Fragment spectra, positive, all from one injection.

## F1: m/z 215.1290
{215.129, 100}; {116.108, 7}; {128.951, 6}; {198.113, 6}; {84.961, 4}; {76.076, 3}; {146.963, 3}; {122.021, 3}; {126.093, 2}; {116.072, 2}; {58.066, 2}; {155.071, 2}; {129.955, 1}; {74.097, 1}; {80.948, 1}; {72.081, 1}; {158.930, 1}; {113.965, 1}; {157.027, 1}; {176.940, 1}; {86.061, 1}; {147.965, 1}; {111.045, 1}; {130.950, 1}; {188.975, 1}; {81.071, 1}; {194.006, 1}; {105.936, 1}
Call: Unknown. Observed at 0.2 min.

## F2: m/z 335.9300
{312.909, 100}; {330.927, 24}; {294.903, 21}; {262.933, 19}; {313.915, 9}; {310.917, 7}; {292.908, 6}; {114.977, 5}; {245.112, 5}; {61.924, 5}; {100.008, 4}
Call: Reads as inorganic or metal-containing ion. (p = 0.80). Observed at 0.2 min.

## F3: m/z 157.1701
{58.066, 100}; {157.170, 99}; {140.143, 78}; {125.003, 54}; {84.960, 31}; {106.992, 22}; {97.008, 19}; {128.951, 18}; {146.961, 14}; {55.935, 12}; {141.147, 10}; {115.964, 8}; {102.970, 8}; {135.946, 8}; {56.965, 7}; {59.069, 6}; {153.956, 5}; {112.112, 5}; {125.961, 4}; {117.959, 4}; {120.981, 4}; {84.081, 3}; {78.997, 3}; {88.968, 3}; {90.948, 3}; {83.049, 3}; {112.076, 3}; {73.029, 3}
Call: [M+H]+ of C9H20N2; best candidate, uncertain: 4-Amino-2,2,6,6-tetramethylpyridine, CC1(C)CC(N)CC(C)(C)N1. (p = 0.65). Observed at 0.3 min.
Peak formulas, by exact mass: 58.066 = C3H8N+; 112.112 = C7H14N+; 140.143 = C9H18N+; 157.170 = C9H21N2+ (precursor)
Possible structures for C9H20N2 [M+H]+ (probability): 4-Amino-2,2,6,6-tetramethylpyridine, CC1(C)CC(N)CC(C)(C)N1 0.65; none of these 0.35

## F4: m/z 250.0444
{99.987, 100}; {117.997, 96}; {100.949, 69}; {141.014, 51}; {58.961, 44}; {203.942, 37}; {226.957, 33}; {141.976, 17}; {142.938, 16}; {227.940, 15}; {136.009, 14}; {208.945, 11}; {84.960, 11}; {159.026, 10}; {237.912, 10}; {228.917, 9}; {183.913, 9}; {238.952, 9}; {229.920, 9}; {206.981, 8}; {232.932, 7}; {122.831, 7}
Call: Reads as inorganic or metal-containing ion. (p = 0.80). Observed at 0.3 min.

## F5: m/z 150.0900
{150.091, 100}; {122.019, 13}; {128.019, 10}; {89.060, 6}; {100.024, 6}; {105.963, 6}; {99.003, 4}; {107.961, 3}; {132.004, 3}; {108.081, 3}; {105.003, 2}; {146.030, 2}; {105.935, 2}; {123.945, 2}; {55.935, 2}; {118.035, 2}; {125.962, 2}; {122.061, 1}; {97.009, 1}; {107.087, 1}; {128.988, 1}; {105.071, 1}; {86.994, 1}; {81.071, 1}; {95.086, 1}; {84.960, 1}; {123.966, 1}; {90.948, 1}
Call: Precursor loses C2H2O to 108.081. Observed at 0.4 min.

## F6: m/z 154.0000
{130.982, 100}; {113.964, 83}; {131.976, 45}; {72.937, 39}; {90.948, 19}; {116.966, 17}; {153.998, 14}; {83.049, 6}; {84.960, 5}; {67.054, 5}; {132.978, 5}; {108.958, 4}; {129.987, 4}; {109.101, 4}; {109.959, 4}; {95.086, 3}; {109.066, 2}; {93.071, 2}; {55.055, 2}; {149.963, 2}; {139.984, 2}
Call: Reads as inorganic or metal-containing ion. (p = 0.80). Observed at 0.4 min.

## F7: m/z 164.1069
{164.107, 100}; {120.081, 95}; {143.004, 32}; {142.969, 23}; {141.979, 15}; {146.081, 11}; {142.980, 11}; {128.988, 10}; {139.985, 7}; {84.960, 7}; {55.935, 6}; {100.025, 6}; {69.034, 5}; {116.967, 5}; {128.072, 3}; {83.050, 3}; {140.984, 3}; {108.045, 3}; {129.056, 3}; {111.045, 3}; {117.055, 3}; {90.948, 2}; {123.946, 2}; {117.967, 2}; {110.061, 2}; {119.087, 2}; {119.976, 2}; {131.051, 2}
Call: Ion C10H14NO+, likely [M+H]+ of C10H13NO; structure open. Observed at 0.4 min.

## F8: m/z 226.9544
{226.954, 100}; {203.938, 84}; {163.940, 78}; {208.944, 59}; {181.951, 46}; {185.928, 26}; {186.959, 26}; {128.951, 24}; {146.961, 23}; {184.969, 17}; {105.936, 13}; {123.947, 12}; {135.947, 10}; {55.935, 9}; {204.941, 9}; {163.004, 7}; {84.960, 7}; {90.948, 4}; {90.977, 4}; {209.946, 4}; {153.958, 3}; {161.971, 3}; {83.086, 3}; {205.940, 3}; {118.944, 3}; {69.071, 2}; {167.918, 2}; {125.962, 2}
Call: Reads as inorganic or metal-containing ion. (p = 0.80). Observed at 0.9 min.

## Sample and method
MS platform: Q Exactive
Sample: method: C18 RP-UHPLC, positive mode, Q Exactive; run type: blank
Study: ONR HumanStudy
